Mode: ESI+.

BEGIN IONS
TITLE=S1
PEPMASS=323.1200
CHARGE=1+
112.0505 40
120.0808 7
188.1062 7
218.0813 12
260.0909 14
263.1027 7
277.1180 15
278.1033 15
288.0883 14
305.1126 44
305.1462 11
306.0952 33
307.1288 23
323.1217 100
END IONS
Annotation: Small ions: 120.0808 C8H10N+, 112.0505 C4H6N3O+. Often a marker: 120.0808 (phenylalanine immonium); isomers are possible. Formula candidates: C13H20N2NaO6+ (61% of fragment height). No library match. Retention time: 104 s.

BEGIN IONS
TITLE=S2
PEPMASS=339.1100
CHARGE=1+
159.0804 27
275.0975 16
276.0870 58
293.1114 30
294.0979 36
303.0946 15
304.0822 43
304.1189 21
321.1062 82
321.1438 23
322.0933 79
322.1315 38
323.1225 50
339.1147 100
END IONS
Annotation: No confident formula. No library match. Retention time: 106 s.

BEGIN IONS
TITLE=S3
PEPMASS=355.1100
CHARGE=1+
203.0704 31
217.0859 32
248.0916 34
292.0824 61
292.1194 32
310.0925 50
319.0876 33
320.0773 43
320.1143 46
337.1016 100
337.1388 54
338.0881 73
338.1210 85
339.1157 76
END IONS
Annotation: No confident formula. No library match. Retention time: 114 s.

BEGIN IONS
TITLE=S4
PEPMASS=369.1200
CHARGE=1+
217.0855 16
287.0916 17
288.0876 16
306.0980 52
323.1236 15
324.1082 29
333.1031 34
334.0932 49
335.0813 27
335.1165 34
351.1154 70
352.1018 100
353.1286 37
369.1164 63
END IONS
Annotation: No confident formula. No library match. Retention time: 103 s.

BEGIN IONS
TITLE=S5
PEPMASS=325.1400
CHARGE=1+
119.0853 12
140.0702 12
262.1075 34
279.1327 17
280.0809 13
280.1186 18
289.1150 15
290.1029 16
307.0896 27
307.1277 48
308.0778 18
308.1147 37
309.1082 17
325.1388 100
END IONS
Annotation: Losses from the precursor: NH3 to 308.1147, H2O + NH3 to 290.1029, CH3NO to 280.1186. Formula candidates: C15H21N2O6+ (76% of fragment height). Top candidate: [M+H]+ of C15H20N2O6. Assuming C15H21N2O6+: main product ions: 309.1082 C14H17N2O6+, 308.1147 C15H18NO6+, 307.1277 C15H19N2O5+, 290.1029 C15H16NO5+, 280.1186 C14H18NO5+, 280.0809 C13H14NO6+, 279.1327 C14H19N2O4+, 262.1075 C14H16NO4+, 140.0702 C7H10NO2+, 119.0853 C9H11+. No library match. Retention time: 110 s.

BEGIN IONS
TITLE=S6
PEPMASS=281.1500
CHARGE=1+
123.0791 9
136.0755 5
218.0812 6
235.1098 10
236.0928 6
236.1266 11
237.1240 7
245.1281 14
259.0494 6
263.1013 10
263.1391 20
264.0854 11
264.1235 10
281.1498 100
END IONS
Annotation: Best ion formula, uncertain: C14H21N2O4+. A better scan would help confirm this. Estimated probability 0.87. Retention time: 116 s.
Fragment ions: 136.0755 C8H10NO+; 218.0812 C12H12NO3+; 236.0928 C12H14NO4+; 237.1240 C12H17N2O3+; 245.1281 C14H17N2O2+; 263.1391 C14H19N2O3+; 264.1235 C14H18NO4+; 281.1498 C14H21N2O4+ (precursor)

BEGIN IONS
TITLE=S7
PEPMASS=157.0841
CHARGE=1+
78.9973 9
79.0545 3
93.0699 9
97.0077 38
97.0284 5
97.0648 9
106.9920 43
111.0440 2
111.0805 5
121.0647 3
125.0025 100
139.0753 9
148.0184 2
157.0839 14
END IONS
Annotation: Best ion formula, uncertain: C6H14NaO3+. Much of the strong signal is not assigned to this ion. Retention time: 116 s.

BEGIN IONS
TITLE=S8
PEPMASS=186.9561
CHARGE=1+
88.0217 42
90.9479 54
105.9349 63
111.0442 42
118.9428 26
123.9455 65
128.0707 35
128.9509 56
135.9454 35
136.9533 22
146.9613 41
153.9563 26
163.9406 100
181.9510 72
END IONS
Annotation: Reads as inorganic or metal-containing ion. Estimated probability 0.80. Retention time: 104 s.

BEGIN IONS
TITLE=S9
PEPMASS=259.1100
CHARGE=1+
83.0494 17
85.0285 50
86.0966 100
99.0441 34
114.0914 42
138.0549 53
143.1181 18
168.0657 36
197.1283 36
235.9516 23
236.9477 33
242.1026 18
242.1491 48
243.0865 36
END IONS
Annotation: Small ions: 86.0966 C5H12N+, 85.0285 C4H5O2+, 83.0494 C5H7O+. Often a marker: 86.0966 (leucine or isoleucine immonium); isomers are possible. No confident formula. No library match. Retention time: 107 s.

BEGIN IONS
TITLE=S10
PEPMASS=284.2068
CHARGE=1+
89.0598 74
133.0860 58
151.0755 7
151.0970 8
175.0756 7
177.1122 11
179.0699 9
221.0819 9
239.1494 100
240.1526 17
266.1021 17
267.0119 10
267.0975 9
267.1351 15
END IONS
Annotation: Ion C12H30NO6+, likely [M+NH4]+ of C12H26O6; structure open. Estimated probability 0.90. Retention time: 120 s.
Fragment ions: 89.0598 C4H9O2+; 133.0860 C6H13O3+; 151.0755 C9H11O2+; 151.0970 C6H15O4+; 239.1494 C10H23O6+

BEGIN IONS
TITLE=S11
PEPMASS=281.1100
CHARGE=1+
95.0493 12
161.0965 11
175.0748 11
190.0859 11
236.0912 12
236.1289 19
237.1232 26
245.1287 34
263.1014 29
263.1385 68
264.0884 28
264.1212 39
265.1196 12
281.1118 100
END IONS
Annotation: No confident formula. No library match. Retention time: 108 s.

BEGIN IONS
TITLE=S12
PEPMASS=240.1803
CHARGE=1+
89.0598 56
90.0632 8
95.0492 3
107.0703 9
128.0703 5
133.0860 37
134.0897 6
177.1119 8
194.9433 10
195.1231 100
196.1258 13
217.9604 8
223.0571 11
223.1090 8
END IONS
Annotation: [M+NH4]+ of C10H22O5, probably 3,6,9,12-Tetraoxatetradecan-1-ol, CCOCCOCCOCCOCCO. Class: Organooxygen compounds. Estimated probability 0.70. Retention time: 109 s.
Fragment ions: 89.0598 C4H9O2+; 107.0703 C4H11O3+; 177.1119 C8H17O4+; 195.1231 C8H19O5+
Candidates for C10H22O5 [M+NH4]+, with the chance of each: 3,6,9,12-Tetraoxatetradecan-1-ol, CCOCCOCCOCCOCCO 0.70; other 0.30

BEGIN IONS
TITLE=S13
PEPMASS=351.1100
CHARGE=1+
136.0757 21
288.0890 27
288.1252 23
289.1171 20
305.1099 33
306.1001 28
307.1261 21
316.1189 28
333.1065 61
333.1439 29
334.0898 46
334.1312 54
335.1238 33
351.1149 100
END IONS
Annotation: No confident formula. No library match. Retention time: 119 s.

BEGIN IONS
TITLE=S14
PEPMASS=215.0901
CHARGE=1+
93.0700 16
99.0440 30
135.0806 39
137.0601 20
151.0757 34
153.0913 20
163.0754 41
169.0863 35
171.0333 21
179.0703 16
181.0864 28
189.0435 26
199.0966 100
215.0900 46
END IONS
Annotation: Best ion formula, uncertain: C10H15O5+. The call may need more than this one scan. Retention time: 119 s.

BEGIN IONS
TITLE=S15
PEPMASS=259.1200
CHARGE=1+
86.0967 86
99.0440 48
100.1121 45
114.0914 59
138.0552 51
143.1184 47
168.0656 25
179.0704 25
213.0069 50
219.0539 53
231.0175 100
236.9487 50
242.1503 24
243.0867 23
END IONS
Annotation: Small ions: 143.1184 C7H15N2O+, 138.0552 C7H8NO2+, 100.1121 C6H14N+, 86.0967 C5H12N+. Often a marker: 86.0967 (leucine or isoleucine immonium); isomers are possible. No confident formula. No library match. Retention time: 101 s.

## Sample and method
Source given for the study: environmental samples
MS platform: Q Exactive
Preparation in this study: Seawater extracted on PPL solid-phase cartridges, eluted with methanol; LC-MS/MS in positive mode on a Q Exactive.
Material: seawater dissolved organic matter
Extract: PPL solid-phase extraction
Method: positive mode
Dataset: Marine DOM Hawaii K-Bay Survey
